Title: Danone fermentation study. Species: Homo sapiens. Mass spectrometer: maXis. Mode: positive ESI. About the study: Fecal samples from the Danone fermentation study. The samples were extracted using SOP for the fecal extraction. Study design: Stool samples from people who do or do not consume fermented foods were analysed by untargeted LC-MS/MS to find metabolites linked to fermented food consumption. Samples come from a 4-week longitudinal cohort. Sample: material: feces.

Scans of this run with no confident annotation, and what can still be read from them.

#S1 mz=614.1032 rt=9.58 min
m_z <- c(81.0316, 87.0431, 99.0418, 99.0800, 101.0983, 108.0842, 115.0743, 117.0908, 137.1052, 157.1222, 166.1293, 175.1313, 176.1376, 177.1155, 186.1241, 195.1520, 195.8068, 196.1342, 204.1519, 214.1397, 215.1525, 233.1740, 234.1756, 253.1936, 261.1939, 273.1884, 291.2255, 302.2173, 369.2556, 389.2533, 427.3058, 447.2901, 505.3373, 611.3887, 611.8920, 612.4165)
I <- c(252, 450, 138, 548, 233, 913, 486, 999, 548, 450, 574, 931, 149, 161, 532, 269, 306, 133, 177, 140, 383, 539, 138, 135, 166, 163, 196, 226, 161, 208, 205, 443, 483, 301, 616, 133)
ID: Fragments with one fitting formula: 157.1222 C9H17O2+, 87.0431 C4H7O2+. No confident formula. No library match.

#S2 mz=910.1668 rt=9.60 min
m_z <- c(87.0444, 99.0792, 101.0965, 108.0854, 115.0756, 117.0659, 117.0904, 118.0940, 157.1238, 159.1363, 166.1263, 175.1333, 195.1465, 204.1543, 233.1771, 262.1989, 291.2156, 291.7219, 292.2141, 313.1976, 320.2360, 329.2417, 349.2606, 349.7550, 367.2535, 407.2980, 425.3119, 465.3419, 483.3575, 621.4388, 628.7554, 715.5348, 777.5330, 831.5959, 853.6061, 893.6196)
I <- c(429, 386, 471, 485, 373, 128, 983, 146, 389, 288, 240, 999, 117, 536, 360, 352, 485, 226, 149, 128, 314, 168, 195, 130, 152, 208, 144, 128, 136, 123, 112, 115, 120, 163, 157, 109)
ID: Fragments with one fitting formula: 117.0659 C4H9N2O2+, 115.0756 C6H11O2+, 101.0965 C6H13O+, 87.0444 C4H7O2+. No confident formula. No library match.

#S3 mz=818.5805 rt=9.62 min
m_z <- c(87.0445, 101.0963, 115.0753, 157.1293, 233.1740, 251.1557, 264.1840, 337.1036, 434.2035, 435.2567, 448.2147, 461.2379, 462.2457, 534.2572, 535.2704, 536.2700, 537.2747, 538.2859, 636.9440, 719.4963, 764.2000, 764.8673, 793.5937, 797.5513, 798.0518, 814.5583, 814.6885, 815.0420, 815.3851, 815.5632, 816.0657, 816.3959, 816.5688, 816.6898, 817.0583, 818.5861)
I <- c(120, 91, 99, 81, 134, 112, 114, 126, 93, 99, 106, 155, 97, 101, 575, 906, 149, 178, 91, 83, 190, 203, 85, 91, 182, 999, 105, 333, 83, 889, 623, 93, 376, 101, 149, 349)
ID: Fragments with one fitting formula: 115.0753 C6H11O2+, 101.0963 C6H13O+, 87.0445 C4H7O2+. No confident formula. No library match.

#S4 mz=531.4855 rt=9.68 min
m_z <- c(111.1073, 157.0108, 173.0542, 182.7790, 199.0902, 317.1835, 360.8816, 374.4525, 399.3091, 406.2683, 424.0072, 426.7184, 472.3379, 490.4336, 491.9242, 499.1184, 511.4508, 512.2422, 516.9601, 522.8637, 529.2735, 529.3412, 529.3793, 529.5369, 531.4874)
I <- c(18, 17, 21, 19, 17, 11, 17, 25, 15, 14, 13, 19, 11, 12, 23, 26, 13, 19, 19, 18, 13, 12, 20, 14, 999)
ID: Best ion formula, uncertain: C32H64N2NaO2+. This ion alone may not settle the call.

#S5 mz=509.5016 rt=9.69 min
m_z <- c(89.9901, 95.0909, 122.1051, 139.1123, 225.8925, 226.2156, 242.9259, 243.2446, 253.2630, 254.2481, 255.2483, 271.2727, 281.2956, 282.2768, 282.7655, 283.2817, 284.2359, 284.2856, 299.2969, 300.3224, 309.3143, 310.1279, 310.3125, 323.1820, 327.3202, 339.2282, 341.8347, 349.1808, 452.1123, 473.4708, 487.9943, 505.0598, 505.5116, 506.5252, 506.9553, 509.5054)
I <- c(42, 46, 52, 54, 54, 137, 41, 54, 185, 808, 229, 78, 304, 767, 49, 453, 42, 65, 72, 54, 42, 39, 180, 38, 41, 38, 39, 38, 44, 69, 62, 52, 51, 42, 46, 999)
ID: Best ion formula, uncertain: C32H65N2O2+. A better scan would help confirm this.

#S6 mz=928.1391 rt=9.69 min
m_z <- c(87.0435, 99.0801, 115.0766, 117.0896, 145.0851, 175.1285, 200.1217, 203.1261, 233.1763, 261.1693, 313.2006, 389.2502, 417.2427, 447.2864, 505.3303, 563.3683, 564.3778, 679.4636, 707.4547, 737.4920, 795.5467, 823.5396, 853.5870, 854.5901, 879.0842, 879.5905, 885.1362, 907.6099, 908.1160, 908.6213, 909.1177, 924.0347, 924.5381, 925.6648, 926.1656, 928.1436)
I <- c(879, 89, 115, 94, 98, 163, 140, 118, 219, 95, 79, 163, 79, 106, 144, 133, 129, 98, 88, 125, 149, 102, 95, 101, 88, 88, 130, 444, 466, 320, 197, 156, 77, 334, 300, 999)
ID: Precursor loses HNCO to 885.1362. Fragments with one fitting formula: 87.0435 C4H7O2+. No confident formula. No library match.

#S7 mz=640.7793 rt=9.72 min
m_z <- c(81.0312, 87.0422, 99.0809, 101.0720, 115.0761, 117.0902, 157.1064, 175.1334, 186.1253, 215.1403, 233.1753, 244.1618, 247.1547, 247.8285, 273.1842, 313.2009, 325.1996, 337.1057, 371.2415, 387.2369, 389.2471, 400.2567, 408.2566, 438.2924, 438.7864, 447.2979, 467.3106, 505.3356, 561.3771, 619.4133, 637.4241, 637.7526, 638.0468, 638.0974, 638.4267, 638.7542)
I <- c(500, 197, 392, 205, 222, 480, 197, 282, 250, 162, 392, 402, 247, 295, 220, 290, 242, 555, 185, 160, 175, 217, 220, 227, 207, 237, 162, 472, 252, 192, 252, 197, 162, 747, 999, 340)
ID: Fragments with one fitting formula: 115.0761 C6H11O2+, 99.0809 C6H11O+. No confident formula. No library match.

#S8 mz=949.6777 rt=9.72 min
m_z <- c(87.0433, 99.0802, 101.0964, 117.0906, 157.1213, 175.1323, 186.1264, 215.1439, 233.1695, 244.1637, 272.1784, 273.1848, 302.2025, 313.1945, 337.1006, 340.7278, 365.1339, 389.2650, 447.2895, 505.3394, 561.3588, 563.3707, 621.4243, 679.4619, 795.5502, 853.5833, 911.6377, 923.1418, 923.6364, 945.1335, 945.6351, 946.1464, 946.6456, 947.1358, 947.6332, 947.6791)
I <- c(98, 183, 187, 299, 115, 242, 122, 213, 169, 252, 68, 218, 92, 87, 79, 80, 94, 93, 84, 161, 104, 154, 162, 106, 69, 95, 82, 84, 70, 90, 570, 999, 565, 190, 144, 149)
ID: Fragments with one fitting formula: 101.0964 C6H13O+, 87.0433 C4H7O2+. No confident formula. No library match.

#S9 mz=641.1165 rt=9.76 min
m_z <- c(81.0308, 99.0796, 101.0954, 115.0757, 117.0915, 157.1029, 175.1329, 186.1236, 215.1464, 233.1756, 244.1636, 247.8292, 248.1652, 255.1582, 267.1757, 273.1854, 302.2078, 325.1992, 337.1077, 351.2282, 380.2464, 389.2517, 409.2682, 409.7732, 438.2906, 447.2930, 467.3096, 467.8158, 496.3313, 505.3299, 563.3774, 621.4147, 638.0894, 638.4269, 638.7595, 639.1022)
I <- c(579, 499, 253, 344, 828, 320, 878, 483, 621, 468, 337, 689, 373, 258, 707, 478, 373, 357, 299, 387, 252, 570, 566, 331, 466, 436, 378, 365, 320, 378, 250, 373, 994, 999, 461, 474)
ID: Best ion formula, uncertain: C30H25O16+. A better scan would help confirm this. Some main peaks are unassigned, so the spectrum may be mixed.

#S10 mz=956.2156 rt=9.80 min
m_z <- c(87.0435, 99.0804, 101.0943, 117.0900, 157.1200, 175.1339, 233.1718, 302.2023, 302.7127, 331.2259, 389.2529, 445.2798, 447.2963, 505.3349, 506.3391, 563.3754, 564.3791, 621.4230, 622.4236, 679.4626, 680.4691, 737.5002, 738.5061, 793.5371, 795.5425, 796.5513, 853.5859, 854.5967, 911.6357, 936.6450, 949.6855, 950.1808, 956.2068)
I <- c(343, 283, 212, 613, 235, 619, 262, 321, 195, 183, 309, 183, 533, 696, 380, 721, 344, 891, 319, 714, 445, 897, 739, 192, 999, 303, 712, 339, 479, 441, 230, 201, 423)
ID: Fragments with one fitting formula: 99.0804 C6H11O+, 87.0435 C4H7O2+. No confident formula. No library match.

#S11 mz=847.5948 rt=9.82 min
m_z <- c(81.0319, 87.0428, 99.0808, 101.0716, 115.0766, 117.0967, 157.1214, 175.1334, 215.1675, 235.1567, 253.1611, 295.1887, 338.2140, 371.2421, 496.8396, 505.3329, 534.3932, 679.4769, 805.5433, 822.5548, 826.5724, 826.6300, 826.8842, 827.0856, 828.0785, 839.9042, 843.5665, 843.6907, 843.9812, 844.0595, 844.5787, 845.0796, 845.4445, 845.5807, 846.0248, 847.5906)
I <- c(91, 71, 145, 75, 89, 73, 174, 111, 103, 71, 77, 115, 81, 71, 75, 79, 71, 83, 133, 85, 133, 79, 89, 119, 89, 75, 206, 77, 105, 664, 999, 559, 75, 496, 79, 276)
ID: Fragments with one fitting formula: 101.0716 C4H9N2O+, 99.0808 C6H11O+. No confident formula. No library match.

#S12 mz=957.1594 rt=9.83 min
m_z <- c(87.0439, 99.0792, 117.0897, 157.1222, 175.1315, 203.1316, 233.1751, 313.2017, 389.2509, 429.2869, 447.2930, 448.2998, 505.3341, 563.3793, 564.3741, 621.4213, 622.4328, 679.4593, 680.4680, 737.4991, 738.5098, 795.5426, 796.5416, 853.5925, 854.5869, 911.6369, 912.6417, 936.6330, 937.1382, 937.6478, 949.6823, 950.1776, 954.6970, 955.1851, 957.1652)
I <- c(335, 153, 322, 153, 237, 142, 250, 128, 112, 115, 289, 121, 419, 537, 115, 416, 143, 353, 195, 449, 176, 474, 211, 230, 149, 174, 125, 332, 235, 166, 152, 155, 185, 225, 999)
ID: Fragments with one fitting formula: 157.1222 C9H17O2+, 87.0439 C4H7O2+. No confident formula. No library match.

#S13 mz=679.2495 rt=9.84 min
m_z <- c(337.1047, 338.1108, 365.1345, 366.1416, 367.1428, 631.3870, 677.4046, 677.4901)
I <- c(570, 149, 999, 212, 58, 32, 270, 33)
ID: Ranked ion formulas (unconfirmed): C35H39N2O12+ (63% of fragment height). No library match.

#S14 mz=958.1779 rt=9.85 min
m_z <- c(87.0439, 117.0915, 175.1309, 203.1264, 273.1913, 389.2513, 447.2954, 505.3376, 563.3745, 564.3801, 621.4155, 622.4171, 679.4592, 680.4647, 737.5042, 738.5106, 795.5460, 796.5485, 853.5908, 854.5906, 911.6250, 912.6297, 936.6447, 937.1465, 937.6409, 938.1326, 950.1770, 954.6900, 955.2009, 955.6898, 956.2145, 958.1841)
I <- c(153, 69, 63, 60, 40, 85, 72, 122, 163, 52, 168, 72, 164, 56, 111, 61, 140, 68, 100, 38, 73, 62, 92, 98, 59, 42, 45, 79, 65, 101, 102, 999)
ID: Fragments with one fitting formula: 117.0915 C6H13O2+, 87.0439 C4H7O2+. No confident formula. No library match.

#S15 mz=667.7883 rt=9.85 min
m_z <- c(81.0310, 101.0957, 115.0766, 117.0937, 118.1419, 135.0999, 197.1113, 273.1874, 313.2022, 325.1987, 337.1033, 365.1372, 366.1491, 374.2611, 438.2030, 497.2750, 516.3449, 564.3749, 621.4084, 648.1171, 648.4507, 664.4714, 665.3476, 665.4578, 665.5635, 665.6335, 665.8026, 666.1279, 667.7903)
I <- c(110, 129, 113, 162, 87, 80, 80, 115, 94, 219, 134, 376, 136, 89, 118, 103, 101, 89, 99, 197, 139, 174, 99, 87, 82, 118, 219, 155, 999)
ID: Likely inorganic or metal-containing ion. A better scan would help confirm this.

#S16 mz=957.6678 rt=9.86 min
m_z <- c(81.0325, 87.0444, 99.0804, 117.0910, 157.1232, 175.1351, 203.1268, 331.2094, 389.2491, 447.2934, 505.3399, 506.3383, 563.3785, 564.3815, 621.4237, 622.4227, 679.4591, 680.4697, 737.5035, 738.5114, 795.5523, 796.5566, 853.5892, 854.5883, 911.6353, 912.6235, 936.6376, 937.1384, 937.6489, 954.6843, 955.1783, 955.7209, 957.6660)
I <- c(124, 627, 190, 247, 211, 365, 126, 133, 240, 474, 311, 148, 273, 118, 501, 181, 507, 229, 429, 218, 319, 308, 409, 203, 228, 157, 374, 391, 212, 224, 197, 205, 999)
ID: Fragments with one fitting formula: 117.0910 C6H13O2+, 99.0804 C6H11O+, 87.0444 C4H7O2+. No confident formula. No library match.
